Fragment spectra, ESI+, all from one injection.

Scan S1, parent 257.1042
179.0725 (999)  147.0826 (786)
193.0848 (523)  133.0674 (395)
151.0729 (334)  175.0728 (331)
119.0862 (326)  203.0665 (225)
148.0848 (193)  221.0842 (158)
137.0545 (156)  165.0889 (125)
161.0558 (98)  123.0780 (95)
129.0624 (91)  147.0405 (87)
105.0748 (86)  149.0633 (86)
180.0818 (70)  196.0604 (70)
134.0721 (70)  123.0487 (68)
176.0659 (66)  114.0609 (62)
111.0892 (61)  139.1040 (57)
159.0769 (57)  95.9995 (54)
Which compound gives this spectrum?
Precursor loses 2 H2O to 221.0842. Small ions: 119.0862 C9H11+. RT 40 s.

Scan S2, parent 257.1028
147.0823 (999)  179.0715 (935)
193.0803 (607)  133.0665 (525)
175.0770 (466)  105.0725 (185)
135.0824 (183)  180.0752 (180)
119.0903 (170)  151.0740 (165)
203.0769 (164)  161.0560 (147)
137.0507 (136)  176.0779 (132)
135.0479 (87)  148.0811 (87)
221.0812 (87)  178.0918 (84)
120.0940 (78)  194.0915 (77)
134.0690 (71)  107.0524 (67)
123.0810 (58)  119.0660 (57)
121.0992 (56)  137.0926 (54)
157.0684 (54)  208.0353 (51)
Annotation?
The ion is C12H17O6+. A better scan would help confirm this. Much of the strong signal is not assigned to this ion. RT 42 s.

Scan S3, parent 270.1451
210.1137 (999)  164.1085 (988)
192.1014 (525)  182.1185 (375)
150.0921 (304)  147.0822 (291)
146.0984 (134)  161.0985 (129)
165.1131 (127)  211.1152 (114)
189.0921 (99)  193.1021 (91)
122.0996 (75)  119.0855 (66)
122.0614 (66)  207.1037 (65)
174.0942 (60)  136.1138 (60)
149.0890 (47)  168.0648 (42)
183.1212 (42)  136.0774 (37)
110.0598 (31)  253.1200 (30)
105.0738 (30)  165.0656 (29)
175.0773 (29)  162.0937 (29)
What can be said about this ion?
Tentative composition C12H20N3O4+. RT 117 s.
Peak assignments: 119.0855: C9H11+; 150.0921: C9H12NO+; 168.0648: C8H10NO3+; 182.1185: C10H16NO2+ (loss of C2H4N2O2); 192.1014: C11H14NO2+ (loss of CH6N2O2); 210.1137: C11H16NO3+ (loss of CH4N2O)

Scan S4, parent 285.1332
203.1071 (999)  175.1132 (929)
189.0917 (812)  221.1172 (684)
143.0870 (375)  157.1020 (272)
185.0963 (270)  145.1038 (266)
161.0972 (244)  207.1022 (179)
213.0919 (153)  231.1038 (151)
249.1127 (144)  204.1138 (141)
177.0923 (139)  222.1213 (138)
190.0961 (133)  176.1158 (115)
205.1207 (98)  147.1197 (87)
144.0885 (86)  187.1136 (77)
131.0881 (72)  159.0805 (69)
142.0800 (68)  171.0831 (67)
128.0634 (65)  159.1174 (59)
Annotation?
C14H21O6+; most likely C14H20O6 as [M+H]+. No structure assigned. RT 157 s.
Peak assignments: 157.1020: C12H13+; 159.0805: C11H11O+; 159.1174: C12H15+; 161.0972: C11H13O+; 177.0923: C11H13O2+; 185.0963: C13H13O+; 189.0917: C12H13O2+ (loss of C2H8O4); 203.1071: C13H15O2+ (loss of CH6O4); 205.1207: C13H17O2+ (loss of CH4O4); 207.1022: C12H15O3+ (loss of C2H6O3); 213.0919: C14H13O2+ (loss of H8O4); 221.1172: C13H17O3+ (loss of CH2O2 + H2O); 249.1127: C14H17O4+ (loss of 2 H2O)

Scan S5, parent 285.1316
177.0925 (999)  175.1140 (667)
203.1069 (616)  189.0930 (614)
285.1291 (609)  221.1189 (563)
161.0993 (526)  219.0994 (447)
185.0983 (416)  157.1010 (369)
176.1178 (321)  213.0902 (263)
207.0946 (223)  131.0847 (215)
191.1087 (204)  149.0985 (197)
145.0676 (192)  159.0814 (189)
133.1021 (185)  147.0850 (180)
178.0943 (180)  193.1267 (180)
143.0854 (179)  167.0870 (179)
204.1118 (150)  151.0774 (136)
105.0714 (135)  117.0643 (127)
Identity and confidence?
Small ions: 157.1010 C12H13+, 143.0854 C11H11+, 117.0643 C4H9N2O2+. RT 163 s.

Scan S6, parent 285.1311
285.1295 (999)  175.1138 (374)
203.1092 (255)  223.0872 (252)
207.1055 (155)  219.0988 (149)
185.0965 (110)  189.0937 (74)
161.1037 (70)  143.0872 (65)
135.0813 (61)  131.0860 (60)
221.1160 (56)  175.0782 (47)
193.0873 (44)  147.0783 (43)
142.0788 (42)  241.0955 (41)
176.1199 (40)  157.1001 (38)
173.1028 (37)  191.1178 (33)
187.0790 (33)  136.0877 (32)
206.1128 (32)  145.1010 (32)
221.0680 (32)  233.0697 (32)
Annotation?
Precursor loses CH2O2 + H2O to 221.1160. Small ions: 145.1010 C11H13+, 131.0860 C10H11+. RT 168 s.

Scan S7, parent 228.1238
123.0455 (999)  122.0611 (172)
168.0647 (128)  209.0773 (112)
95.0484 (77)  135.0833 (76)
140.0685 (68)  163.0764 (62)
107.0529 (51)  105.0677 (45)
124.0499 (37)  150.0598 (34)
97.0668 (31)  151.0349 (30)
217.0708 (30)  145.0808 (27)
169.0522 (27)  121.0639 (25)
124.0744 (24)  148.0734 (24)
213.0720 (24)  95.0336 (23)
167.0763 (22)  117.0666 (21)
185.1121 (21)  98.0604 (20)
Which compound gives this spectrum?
Tentative composition C11H18NO4+. RT 181 s.

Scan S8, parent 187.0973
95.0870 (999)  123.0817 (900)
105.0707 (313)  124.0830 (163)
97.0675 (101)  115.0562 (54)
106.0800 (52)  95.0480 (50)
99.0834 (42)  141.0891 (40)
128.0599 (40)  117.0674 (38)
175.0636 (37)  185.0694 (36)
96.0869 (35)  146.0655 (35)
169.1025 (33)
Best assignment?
Precursor loses CH2O2 + H2O to 123.0817. Small ions: 123.0817 C8H11O+. RT 193 s.

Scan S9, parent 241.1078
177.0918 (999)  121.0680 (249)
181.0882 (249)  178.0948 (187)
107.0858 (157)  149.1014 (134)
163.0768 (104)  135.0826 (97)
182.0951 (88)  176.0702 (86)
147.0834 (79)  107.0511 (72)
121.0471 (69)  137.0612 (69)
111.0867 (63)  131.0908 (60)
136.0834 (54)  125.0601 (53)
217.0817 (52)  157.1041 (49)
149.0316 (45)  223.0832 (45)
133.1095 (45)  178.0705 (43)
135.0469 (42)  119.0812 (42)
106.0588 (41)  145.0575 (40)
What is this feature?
Precursor loses C2H4O2 to 181.0882, CH2O2 + H2O to 177.0918. Small ions: 107.0858 C8H11+. RT 198 s.

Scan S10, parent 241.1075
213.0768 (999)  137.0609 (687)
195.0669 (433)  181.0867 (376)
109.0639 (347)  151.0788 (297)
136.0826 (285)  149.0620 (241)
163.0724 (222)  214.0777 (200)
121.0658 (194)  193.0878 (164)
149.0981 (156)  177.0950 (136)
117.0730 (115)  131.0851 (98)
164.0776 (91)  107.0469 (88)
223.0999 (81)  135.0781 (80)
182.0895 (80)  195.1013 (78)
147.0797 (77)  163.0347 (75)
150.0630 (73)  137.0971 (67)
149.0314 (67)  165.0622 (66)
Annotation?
Tentative composition C12H17O5+. RT 202 s.
Peak assignments: 109.0639: C7H9O+; 121.0658: C8H9O+; 131.0851: C10H11+; 137.0609: C8H9O2+; 137.0971: C9H13O+; 147.0797: C10H11O+ (loss of C2H6O4); 181.0867: C10H13O3+ (loss of C2H4O2); 195.1013: C11H15O3+ (loss of CH2O2); 213.0768: C10H13O5+ (loss of C2H4)

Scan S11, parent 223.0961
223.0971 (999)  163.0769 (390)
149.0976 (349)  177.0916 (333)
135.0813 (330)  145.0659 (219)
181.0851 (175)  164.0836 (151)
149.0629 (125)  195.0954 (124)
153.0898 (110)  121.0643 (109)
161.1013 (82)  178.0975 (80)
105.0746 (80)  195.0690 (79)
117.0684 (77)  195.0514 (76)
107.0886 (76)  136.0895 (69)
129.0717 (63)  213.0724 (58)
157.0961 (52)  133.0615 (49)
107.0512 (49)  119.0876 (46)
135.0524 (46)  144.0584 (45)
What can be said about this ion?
The ion is C12H15O4+. RT 209 s.

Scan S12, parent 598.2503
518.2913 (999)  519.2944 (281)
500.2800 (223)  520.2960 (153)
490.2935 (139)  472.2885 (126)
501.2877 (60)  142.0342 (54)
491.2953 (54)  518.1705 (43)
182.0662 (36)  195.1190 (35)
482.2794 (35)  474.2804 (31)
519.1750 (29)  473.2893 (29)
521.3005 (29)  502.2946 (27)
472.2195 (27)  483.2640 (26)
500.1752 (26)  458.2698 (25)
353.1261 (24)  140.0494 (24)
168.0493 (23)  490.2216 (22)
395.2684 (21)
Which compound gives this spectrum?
C26H46NO10S2+; most likely C26H45NO10S2 as [M+H]+. No structure assigned. The selected precursor is its M+2 isotope peak. RT 221 s.

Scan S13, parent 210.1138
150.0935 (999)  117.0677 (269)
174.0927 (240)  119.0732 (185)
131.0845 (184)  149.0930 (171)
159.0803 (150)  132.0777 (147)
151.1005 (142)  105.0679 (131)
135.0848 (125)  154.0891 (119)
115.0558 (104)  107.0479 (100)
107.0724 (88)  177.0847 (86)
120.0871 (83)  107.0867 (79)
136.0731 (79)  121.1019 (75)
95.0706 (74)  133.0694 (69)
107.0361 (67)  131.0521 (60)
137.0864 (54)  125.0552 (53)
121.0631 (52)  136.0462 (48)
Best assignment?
Tentative composition C11H16NO3+. A better scan would help confirm this. Much of the strong signal is not assigned to this ion. RT 230 s.

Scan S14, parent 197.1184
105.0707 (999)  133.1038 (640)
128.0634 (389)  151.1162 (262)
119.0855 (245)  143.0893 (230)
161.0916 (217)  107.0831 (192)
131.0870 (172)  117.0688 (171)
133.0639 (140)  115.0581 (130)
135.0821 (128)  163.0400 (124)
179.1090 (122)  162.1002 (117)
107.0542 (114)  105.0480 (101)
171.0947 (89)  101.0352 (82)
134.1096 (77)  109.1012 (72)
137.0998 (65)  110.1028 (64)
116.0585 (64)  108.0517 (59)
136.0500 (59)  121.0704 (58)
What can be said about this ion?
C11H17O3+; most likely C11H16O3 as [M+H]+. No structure assigned. RT 239 s.

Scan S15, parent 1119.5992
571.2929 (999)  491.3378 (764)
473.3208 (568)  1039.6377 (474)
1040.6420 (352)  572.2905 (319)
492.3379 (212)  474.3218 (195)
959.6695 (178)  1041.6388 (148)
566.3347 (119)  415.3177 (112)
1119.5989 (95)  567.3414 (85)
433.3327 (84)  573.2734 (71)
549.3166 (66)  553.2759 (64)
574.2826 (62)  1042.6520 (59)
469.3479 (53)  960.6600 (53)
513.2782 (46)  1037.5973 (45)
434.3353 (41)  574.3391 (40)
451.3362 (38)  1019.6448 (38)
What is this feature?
Tentative composition C54H96NaO18S2+. RT 268 s.
Peak assignments: 1039.6377: C54H96NaO15S+ (loss of SO3); 1041.6388: C53H94NaO18+ (loss of CH2S2); 1119.5989: C54H96NaO18S2+ precursor

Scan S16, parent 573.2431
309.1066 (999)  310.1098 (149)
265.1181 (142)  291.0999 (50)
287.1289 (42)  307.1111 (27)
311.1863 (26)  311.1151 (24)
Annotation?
Formula candidates: C27H42O11P+ (93% of fragment height). RT 282 s.

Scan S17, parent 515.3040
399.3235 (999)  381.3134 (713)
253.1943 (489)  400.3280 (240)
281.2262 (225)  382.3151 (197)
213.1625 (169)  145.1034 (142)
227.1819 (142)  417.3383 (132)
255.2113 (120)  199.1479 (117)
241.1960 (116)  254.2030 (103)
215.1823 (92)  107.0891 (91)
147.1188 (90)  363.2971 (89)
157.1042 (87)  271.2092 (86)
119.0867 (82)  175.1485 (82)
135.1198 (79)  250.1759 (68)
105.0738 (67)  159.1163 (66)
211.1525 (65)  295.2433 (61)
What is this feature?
The ion is C27H47O7S+. Much of the strong signal is not assigned to this ion. RT 285 s.

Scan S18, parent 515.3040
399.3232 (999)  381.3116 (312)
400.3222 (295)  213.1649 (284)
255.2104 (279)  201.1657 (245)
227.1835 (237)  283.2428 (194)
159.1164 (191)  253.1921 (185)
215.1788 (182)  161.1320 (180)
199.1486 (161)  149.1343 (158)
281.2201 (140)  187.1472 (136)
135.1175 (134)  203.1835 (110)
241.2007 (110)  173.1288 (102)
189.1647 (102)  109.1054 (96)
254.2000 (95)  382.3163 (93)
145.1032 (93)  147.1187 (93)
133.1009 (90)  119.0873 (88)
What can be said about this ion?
The ion is C27H47O7S+. RT 290 s.
Peak assignments: 119.0873: C6H15S+; 133.1009: C10H13+; 135.1175: C10H15+; 145.1032: C8H17S+; 147.1187: C8H19S+; 159.1164: C12H15+; 161.1320: C12H17+; 187.1472: C14H19+; 189.1647: C14H21+; 199.1486: C15H19+; 201.1657: C12H25S+; 203.1835: C12H27S+; 215.1788: C16H23+; 227.1835: C14H27S+; 255.2104: C19H27+

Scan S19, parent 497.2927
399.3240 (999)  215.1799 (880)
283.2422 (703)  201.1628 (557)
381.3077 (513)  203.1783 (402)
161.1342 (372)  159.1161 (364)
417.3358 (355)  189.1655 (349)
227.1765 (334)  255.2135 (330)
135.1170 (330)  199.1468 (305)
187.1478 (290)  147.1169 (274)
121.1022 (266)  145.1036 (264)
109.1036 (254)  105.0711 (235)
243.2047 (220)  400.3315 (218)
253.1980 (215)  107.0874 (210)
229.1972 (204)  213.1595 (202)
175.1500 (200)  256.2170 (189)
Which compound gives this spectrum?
The ion is C27H45O6S+. A better scan would help confirm this. RT 291 s.
Peak assignments: 105.0711: C8H9+; 121.1022: C9H13+; 135.1170: C10H15+; 145.1036: C8H17S+; 147.1169: C11H15+; 159.1161: C12H15+; 161.1342: C9H21S+; 175.1500: C10H23S+; 187.1478: C14H19+; 189.1655: C11H25S+; 199.1468: C15H19+; 201.1628: C15H21+; 203.1783: C15H23+; 215.1799: C16H23+; 229.1972: C14H29S+; 253.1980: C16H29S+; 255.2135: C16H31S+; 399.3240: C27H43O2+ (loss of H2O4S); 417.3358: C27H45O3+ (loss of SO3)

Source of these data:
Source given for the study: animalia
Instrument: maXis
Preparation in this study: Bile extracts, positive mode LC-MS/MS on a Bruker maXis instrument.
Material: bile
Method: positive mode LC-MS/MS, maXis
Dataset: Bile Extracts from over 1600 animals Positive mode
Tags: Bile Acids, Animals, Bile Salts
Repository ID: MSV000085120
